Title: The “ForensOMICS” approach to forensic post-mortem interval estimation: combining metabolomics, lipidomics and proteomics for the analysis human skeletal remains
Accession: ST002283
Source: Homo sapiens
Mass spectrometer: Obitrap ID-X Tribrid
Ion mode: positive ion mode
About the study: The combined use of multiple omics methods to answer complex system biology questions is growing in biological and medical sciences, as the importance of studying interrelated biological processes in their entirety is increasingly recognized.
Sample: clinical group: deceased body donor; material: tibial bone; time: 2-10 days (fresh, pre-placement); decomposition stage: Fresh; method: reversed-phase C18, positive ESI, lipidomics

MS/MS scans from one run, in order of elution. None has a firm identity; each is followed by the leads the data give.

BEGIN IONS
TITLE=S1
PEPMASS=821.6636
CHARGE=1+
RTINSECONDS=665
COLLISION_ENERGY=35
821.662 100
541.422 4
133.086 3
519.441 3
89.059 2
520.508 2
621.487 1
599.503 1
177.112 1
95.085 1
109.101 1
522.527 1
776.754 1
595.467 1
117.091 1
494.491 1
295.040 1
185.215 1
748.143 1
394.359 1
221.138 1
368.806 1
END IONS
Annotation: Tentative composition C51H90NaO6+.
Peak assignments: 821.662 precursor | 599.503 C39H67O4+ | 595.467 C37H64NaO4+ | 519.441 C33H59O4+ | 394.359 C29H46+• | 117.091 C6H13O2+ | 109.101 C8H13+ | 95.085 C7H11+

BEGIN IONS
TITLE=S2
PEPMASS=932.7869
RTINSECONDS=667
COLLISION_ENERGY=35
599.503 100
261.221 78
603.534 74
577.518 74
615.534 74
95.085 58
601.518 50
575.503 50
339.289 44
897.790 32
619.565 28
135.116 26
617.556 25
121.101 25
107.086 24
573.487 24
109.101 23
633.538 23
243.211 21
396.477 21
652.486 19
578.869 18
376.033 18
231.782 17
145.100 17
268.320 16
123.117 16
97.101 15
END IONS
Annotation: Tentative composition C55H107NNaO8+. This ion alone may not settle the call. Estimated probability 0.78. The spectrum may be mixed.
Peak assignments: 619.565 C40H75O4+ | 603.534 C39H71O4+ | 577.518 C37H69O4+ | 575.503 C37H67O4+ | 339.289 C21H39O3+ | 261.221 C18H29O+ | 145.100 C11H13+ | 135.116 C10H15+ | 123.117 C9H15+ | 121.101 C9H13+ | 109.101 C8H13+ | 107.086 C8H11+ | 97.101 C7H13+ | 95.085 C7H11+

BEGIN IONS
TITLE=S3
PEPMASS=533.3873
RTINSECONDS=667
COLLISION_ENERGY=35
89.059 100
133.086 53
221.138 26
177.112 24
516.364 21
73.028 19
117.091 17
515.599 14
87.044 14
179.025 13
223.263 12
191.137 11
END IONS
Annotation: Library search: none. No confident formula. Low-mass fragments fit 133.086 C6H13O3+, 117.091 C6H13O2+, 89.059 C4H9O2+, 87.044 C4H7O2+, 73.028 C3H5O2+. Often a marker: 133.086 (polyethylene glycol unit), 89.059 (polyethylene glycol unit); isomers are possible. The spectrum may be mixed.

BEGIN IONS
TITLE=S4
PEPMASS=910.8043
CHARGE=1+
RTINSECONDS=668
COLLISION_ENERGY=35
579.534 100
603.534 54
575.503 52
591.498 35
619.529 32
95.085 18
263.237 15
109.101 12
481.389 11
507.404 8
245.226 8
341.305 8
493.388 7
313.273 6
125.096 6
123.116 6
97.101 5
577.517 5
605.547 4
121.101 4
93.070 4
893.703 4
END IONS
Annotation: Tentative composition C55H108NO8+.

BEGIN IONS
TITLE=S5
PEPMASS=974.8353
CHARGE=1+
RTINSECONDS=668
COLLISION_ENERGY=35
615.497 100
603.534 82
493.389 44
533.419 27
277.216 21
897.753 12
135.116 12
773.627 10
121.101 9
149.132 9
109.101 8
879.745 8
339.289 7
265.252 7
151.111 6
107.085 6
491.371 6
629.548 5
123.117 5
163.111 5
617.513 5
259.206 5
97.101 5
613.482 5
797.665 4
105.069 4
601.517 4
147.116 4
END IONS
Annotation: Ion C60H112NO8+, likely [M+NH4]+ of C60H108O8; structure open. Estimated probability 0.80.
Peak assignments: 897.753 C57H101O7+ (loss of C3H11NO) | 773.627 C48H85O7+ | 629.548 C41H73O4+ | 617.513 C39H69O5+ | 615.497 C39H67O5+ | 603.534 C39H71O4+ | 601.517 C39H69O4+ | 493.389 C30H53O5+ | 491.371 C30H51O5+ | 339.289 C21H39O3+ | 277.216 C18H29O2+ | 265.252 C18H33O+ | 259.206 C18H27O+ | 163.111 C11H15O+ | 151.111 C10H15O+ | 149.132 C11H17+ | 147.116 C11H15+ | 135.116 C10H15+ | 123.117 C9H15+ | 121.101 C9H13+ | 109.101 C8H13+ | 107.085 C8H11+ | 105.069 C8H9+ | 97.101 C7H13+
Ranked candidates for C60H108O8 [M+NH4]+: Anhydrosorbitol trioleate, CCCCCCCCC=CCCCCCCCC(=O)OCC(OC(=O)CCCCCCCC=CCCCCCCCC)C1OCC(O)C1OC(=O)CCCCCCCC=CCCCCCCCC 11% | none of these 89%

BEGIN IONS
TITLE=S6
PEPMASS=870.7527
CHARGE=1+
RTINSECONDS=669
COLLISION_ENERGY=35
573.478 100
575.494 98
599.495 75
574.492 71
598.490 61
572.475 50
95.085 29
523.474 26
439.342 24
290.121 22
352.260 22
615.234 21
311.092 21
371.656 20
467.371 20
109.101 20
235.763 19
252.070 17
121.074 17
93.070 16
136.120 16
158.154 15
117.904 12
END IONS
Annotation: Tentative composition C55H100NO6+.

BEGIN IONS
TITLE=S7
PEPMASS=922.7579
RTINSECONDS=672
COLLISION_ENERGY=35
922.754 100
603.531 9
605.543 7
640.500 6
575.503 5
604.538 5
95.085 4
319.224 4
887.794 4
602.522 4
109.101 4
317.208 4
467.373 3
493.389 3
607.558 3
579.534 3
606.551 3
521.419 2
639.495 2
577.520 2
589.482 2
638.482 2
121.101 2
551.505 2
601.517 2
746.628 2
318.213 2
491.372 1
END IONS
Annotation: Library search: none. No confident formula. Low-mass fragments fit 121.101 C9H13+, 109.101 C8H13+, 95.085 C7H11+. The spectrum may be mixed.

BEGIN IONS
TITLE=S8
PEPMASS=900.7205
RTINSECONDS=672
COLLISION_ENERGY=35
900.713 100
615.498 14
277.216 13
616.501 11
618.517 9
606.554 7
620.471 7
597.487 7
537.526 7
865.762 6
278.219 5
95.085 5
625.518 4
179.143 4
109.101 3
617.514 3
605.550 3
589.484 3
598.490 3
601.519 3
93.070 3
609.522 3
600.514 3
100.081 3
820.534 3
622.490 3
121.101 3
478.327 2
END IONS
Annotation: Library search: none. No confident formula. Low-mass fragments fit 121.101 C9H13+, 109.101 C8H13+, 95.085 C7H11+, 93.070 C7H9+. The spectrum may be mixed.

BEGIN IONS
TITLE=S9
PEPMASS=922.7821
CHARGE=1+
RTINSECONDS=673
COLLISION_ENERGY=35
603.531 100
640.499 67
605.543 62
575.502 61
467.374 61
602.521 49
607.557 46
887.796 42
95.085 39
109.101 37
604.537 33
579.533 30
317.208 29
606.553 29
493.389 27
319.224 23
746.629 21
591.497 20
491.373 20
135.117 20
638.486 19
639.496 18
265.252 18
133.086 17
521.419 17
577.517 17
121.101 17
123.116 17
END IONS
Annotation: Tentative composition C59H104NO6+. A better scan would help confirm this. Estimated probability 0.82.
Peak assignments: 746.629 C46H84NO6+ | 639.496 C41H67O5+ | 603.531 C39H71O4+ | 591.497 C37H67O5+ | 579.533 C37H71O4+ | 577.517 C37H69O4+ | 575.502 C37H67O4+ | 521.419 C32H57O5+ | 493.389 C33H51NO2+• | 491.373 C30H51O5+ | 467.374 C28H51O5+ | 265.252 C18H33O+ | 135.117 C10H15+ | 123.116 C9H15+ | 121.101 C9H13+ | 109.101 C8H13+ | 95.085 C7H11+

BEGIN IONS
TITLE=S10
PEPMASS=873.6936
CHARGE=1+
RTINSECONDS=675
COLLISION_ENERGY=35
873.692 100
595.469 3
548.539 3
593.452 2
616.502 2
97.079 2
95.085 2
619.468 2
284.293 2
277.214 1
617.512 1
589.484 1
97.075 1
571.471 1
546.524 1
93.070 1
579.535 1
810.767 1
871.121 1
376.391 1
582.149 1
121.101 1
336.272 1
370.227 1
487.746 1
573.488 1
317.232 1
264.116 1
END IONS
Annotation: Tentative composition C55H94NaO6+.
Peak assignments: 873.692 precursor | 619.468 C39H64NaO4+ | 593.452 C37H62NaO4+ | 579.535 C37H71O4+ | 573.488 C37H65O4+ | 571.471 C37H63O4+ | 317.232 C17H33O5+ | 277.214 C16H30NaO2+ | 121.101 C9H13+ | 95.085 C7H11+ | 93.070 C7H9+

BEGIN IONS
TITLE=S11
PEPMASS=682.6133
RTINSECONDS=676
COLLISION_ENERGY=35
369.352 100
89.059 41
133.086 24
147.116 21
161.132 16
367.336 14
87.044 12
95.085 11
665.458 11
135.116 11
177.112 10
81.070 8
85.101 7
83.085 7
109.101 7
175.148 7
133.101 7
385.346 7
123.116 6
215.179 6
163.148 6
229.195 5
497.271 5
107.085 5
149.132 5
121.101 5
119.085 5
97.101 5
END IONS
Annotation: Probably CE 18:2;O, C45H76O3, as [M+NH4]+. Estimated probability 0.85. The spectrum may be mixed.
Peak assignments: 385.346 C27H45O+ | 369.352 C27H45+ | 367.336 C27H43+ | 229.195 C17H25+ | 215.179 C16H23+ | 175.148 C13H19+ | 163.148 C12H19+ | 161.132 C12H17+ | 149.132 C11H17+ | 147.116 C11H15+ | 135.116 C10H15+ | 133.101 C10H13+ | 123.116 C9H15+ | 121.101 C9H13+ | 119.085 C9H11+ | 109.101 C8H13+ | 107.085 C8H11+ | 97.101 C7H13+ | 95.085 C7H11+ | 87.044 C4H7O2+ | 85.101 C6H13+ | 83.085 C6H11+ | 81.070 C6H9+

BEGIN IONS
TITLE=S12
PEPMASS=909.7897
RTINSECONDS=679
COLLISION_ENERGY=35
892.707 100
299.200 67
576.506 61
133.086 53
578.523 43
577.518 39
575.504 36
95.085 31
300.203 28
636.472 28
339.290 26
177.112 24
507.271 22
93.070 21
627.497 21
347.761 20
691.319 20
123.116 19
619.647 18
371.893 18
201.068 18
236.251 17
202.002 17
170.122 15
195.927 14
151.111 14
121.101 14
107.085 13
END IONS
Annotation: Tentative composition C59H105O6+. A better scan would help confirm this. The spectrum may be mixed.

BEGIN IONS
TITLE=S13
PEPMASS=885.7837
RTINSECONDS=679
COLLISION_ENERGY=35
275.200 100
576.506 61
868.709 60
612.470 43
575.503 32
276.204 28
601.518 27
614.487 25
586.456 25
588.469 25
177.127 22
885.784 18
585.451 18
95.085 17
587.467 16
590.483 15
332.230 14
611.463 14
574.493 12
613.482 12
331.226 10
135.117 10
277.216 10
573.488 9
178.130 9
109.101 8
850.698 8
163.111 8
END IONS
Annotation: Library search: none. No confident formula. Low-mass fragments fit 163.111 C11H15O+, 135.117 C10H15+, 109.101 C8H13+, 95.085 C7H11+. The spectrum may be mixed.

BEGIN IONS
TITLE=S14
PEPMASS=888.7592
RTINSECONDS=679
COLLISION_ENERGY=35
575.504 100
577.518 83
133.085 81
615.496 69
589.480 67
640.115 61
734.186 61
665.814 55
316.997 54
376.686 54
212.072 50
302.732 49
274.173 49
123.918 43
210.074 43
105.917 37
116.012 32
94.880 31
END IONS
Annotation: Tentative composition C53H103NNaO7+. This ion alone may not settle the call. The spectrum may be mixed.

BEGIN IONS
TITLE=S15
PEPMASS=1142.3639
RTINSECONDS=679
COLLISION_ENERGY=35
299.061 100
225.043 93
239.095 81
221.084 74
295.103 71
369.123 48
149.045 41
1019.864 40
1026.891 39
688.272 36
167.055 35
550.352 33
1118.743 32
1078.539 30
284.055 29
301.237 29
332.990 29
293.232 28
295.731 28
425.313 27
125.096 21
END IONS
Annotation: Likely siloxane background ion. A better scan would help confirm this. Estimated probability 0.93. The spectrum may be mixed.

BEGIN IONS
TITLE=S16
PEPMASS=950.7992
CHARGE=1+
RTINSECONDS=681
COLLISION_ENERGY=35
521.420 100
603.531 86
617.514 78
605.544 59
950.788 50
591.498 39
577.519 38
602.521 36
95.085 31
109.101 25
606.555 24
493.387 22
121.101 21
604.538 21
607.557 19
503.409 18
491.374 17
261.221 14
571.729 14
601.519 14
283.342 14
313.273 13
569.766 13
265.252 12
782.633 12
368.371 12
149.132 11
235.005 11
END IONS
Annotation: Tentative composition C57H108NO9+. A better scan would help confirm this. Estimated probability 0.75.
Peak assignments: 617.514 C39H69O5+ | 603.531 C39H71O4+ | 601.519 C39H69O4+ | 591.498 C37H67O5+ | 577.519 C37H69O4+ | 503.409 C32H55O4+ | 493.387 C30H53O5+ | 491.374 C33H49NO2+• | 313.273 C19H37O3+ | 265.252 C18H33O+ | 261.221 C18H29O+ | 149.132 C11H17+ | 121.101 C9H13+ | 109.101 C8H13+ | 95.085 C7H11+

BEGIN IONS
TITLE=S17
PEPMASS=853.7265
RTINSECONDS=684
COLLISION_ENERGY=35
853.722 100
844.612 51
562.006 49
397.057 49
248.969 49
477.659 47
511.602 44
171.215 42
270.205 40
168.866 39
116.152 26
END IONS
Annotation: Tentative composition C55H97O6+. This ion alone may not settle the call. Much of the strong signal is not assigned to this ion.

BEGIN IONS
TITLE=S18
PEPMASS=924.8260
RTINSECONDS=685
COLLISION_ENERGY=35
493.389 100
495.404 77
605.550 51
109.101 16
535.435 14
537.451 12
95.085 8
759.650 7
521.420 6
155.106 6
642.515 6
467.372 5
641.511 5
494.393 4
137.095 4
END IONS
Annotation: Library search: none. No confident formula. Low-mass fragments fit 155.106 C9H15O2+, 109.101 C8H13+, 95.085 C7H11+. The spectrum may be mixed.

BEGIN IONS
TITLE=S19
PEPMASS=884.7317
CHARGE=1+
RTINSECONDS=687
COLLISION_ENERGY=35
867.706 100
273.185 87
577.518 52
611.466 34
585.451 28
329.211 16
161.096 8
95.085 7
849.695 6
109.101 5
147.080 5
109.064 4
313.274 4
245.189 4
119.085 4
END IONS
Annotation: Tentative composition C55H98NO7+.
Peak assignments: 867.706 C55H95O7+ (loss of NH3) | 849.695 C55H93O6+ (loss of H2O + NH3) | 611.466 C39H63O5+ | 585.451 C37H61O5+ | 577.518 C37H69O4+ | 329.211 C21H29O3+ | 313.274 C19H37O3+ | 273.185 C18H25O2+ | 245.189 C17H25O+ | 161.096 C11H13O+ | 147.080 C10H11O+ | 119.085 C9H11+ | 109.101 C8H13+ | 109.064 C7H9O+ | 95.085 C7H11+
